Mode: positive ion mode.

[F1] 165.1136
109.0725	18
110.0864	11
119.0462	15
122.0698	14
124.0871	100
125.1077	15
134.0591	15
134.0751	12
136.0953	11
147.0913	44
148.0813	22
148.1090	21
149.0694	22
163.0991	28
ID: Ion formula probably C8H13N4+. Some main peaks are unassigned, so the spectrum may be mixed. RT = 734 s

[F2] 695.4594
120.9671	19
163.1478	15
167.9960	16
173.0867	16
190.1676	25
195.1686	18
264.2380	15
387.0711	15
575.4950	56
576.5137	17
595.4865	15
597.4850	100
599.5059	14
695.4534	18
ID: Tentatively the lipid PA 34:2 (C37H69O8P, [M+Na]+). RT = 614 s.
Peaks:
- 120.9671 C2H2O4P+
- 163.1478 C12H19+
- 597.4850 C37H66NaO4+ loss of H3PO4
- 695.4534 C37H69NaO8P+ (precursor)

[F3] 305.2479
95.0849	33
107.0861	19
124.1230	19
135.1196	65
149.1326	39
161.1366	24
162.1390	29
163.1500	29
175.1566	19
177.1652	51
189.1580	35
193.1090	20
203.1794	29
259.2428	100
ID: Composition C20H33O2+; not identified further. Some main peaks are unassigned, so the spectrum may be mixed. RT = 453 s

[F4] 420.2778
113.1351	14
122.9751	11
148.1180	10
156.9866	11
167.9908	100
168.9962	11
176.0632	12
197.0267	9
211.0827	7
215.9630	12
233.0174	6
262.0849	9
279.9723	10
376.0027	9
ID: Ranked ion formulas (unconfirmed): C21H42NO5S+ (52% of fragment height). RT = 614 s

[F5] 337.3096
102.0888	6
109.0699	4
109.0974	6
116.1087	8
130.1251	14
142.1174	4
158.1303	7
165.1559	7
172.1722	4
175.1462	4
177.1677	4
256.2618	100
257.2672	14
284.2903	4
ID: Ion formula probably C22H41O2+. This spectrum alone may not be enough to confirm it. Some main peaks are unassigned, so the spectrum may be mixed. RT = 536 s

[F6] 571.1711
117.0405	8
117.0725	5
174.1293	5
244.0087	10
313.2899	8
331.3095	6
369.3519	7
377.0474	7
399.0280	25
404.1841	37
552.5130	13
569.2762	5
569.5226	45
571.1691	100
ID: Ion formula probably C27H36N2NaO4S3+. This ion alone may not settle the call. RT = 463 s

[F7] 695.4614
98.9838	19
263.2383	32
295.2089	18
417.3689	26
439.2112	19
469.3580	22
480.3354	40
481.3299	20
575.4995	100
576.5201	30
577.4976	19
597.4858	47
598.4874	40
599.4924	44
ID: Ion C37H69NaO8P+, likely [M+Na]+ of C37H69O8P; structure open. RT = 579 s.
Peaks:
- 263.2383 C18H31O+
- 481.3299 C24H50O7P+
- 575.4995 C35H68NaO4+ loss of C2HO4P
- 597.4858 C37H66NaO4+ loss of H3PO4

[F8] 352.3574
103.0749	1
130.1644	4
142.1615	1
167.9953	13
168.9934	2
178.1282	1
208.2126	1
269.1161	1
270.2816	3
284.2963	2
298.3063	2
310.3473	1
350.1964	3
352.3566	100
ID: Mass differences fit C5H8 to 284.2963. RT = 541 s

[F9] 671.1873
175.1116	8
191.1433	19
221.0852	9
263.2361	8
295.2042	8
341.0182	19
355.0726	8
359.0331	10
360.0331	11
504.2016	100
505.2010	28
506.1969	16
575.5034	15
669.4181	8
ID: Ranked ion formulas (unconfirmed): C23H35N4O19+ (83% of fragment height). RT = 522 s

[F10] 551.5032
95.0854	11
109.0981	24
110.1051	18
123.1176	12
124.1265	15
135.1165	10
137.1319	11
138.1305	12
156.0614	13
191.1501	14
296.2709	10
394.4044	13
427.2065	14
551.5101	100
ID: Low-mass fragments fit 135.1165 C10H15+, 123.1176 C9H15+, 95.0854 C7H11+. RT = 561 s

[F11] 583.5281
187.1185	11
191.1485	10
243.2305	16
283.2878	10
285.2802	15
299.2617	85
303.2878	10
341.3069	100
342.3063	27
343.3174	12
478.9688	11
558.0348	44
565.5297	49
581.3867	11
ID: Ion formula probably C36H71O5+. RT = 582 s

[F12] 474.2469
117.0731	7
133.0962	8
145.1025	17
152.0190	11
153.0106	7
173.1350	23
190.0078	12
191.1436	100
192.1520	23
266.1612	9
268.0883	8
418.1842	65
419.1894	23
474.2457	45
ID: Mass differences fit C4H8 to 418.1842. Low-mass fragments fit 133.0962 C5H13N2O2+. RT = 479 s

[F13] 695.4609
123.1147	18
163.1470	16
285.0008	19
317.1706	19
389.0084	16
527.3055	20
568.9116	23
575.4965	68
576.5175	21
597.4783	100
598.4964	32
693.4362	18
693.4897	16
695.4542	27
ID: Ion formula probably C37H69NaO8P+. RT = 652 s

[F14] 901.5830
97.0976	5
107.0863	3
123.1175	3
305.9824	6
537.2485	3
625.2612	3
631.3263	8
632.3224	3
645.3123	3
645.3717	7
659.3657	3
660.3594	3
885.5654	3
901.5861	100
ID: Low-mass fragments fit 123.1175 C9H15+, 107.0863 C8H11+. RT = 549 s

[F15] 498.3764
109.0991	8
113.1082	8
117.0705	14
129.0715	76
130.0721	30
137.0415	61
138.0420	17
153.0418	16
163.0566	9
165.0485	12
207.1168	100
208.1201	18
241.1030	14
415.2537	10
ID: Low-mass fragments fit 117.0705 C9H9+, 113.1082 C6H13N2+. RT = 563 s

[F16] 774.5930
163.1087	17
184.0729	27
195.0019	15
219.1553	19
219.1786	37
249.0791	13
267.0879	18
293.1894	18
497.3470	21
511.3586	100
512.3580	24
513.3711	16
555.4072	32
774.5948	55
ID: Ion formula probably C39H84NO13+. This spectrum alone may not be enough to confirm it. RT = 596 s

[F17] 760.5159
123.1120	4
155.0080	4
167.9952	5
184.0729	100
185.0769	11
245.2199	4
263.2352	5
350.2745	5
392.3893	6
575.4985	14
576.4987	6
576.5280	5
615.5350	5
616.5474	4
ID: Likely the lipid PS 34:2 (C40H74NO10P, [M+H]+). RT = 540 s.
Peaks:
- 184.0729 C5H15NO4P+
- 263.2352 C18H31O+
- 392.3893 C26H50NO+
- 576.4987 C36H66NO4+ loss of C4H9O6P

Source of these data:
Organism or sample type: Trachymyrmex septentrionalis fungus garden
MS platform: maXis
Method: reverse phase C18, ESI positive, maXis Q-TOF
Latitude and longitude as deposited: 34.58 N, 78.45 W
Material: fungus garden
Extract: dichloromethane-methanol 2:1
Data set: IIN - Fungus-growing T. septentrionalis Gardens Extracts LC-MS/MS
